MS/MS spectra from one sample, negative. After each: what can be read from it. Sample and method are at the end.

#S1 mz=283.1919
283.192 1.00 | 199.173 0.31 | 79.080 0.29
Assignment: Best ion formula, uncertain: C16H27O4-. This scan alone may not settle the call. The spectrum may be mixed. Elutes at 4.3 min. Collision energy 25.

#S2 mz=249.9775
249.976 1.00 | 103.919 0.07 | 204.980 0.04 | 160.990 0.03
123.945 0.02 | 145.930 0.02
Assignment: Likely inorganic or metal-containing ion. This scan alone may not settle the call. Elutes at 4.4 min. Collision energy 25.

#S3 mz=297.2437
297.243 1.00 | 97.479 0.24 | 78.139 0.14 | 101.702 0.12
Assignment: Best ion formula, uncertain: C18H33O3-. This scan alone may not settle the call. Elutes at 4.4 min. Collision energy 25.

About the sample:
Organism or sample type: Homo sapiens
Instrument: Thermo Q Exactive Orbitrap
Run details: method: negative ion mode; medium: DMEM with 10% fetal bovine serum; extract: methanol-chloroform lipid extraction; genotype: STBD1 knockdown (shSTBD1); material: renal cancer cells; strain: RCC4
Project: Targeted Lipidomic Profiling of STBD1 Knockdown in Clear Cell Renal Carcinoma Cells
